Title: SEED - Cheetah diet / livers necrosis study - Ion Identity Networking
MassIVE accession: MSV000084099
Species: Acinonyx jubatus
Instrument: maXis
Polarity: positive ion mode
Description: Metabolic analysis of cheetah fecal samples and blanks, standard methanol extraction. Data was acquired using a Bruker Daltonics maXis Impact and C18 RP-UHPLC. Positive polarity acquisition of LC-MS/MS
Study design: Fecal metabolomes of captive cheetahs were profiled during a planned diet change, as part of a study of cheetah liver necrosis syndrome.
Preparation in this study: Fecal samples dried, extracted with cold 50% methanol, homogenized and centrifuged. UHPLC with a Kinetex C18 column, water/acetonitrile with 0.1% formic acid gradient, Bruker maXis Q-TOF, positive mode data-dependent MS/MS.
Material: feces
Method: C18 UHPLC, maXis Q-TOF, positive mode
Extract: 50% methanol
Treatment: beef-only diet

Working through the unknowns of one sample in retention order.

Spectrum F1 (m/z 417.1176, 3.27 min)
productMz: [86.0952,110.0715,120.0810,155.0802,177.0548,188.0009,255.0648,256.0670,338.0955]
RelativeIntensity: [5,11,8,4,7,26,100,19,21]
Tentatively Daidzin, O=c1c(-c2ccc(O)cc2)coc2cc(OC3OC(CO)C(O)C(O)C3O)ccc12 or a related isomer (C21H20O9, [M+H]+). (p = 0.61).
Candidates for C21H20O9 [M+H]+, with the chance of each: Daidzin, O=c1c(-c2ccc(O)cc2)coc2cc(OC3OC(CO)C(O)C(O)C3O)ccc12: 46%; none of these: 54%
Peak formulas, by exact mass: 177.0548: C10H9O3+; 255.0648: C15H11O4+

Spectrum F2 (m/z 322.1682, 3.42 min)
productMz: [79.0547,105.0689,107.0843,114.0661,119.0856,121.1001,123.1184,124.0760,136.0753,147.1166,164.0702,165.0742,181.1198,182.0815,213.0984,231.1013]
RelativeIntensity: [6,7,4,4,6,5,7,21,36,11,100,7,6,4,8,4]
Likely formula C14H27NO5S ([M+H]+, ion C14H28NO5S+). Class: Carboxylic acids and derivatives. A better scan would help confirm this. (p = 0.92).
Peak formulas, by exact mass: 79.0547: C6H7+; 105.0689: C8H9+; 119.0856: C9H11+; 121.1001: C9H13+; 124.0760: C7H10NO+; 136.0753: C8H10NO+; 147.1166: C11H15+; 164.0702: C9H10NO2+

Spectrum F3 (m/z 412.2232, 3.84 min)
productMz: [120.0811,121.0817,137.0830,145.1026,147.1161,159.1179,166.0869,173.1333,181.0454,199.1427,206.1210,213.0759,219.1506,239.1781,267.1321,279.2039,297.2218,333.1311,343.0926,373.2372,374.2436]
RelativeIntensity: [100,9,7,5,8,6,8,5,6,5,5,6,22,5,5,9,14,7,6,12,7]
Likely formula C23H29N3O4 ([M+H]+, ion C23H30N3O4+). (p = 0.84).
Candidates for C23H29N3O4 [M+H]+, with the chance of each: Phe-Val-Phe, CC(C)C(NC(=O)C(N)Cc1ccccc1)C(=O)NC(Cc1ccccc1)C(=O)O: 29%; Val-Phe-Phe, CC(C)C(N)C(=O)NC(Cc1ccccc1)C(=O)NC(Cc1ccccc1)C(=O)O: 17%; Phe-Phe-Val, CC(C)C(NC(=O)C(Cc1ccccc1)NC(=O)C(N)Cc1ccccc1)C(=O)O: 6%; none of these: 48%
Peak formulas, by exact mass: 120.0811: C8H10N+; 147.1161: C11H15+; 166.0869: C9H12NO2+; 173.1333: C13H17+; 297.2218: C21H29O+

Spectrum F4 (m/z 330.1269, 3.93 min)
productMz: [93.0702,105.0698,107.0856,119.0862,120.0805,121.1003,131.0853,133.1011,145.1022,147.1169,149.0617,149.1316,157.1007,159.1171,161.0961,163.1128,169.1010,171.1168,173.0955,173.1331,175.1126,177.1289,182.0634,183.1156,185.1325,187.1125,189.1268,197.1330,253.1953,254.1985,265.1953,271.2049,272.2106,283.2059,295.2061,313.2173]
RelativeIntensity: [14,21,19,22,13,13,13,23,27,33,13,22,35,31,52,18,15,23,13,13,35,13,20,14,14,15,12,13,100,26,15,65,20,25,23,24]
Ion formula C17H20N3O2S+; adduct and structure open. (p = 0.99).
Peak formulas, by exact mass: 93.0702: C7H9+; 105.0698: C8H9+; 107.0856: C8H11+; 119.0862: C9H11+; 120.0805: C8H10N+; 121.1003: C9H13+; 131.0853: C10H11+; 133.1011: C10H13+; 147.1169: C11H15+; 149.1316: C11H17+; 157.1007: C12H13+; 159.1171: C12H15+; 161.0961: C11H13O+; 169.1010: C13H13+; 171.1168: C13H15+; 173.0955: C12H13O+; 173.1331: C13H17+; 175.1126: C12H15O+; 182.0634: C9H12NOS+; 185.1325: C14H17+; 187.1125: C13H15O+; 189.1268: C13H17O+; 197.1330: C15H17+

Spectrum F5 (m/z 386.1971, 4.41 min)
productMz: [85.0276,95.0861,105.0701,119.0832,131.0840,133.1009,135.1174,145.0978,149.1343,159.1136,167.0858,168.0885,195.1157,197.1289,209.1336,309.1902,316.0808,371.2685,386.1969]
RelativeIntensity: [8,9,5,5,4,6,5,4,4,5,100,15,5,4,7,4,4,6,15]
Fragments with one fitting formula: 133.1009 C10H13+, 95.0861 C7H11+. No formula scored well. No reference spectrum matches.
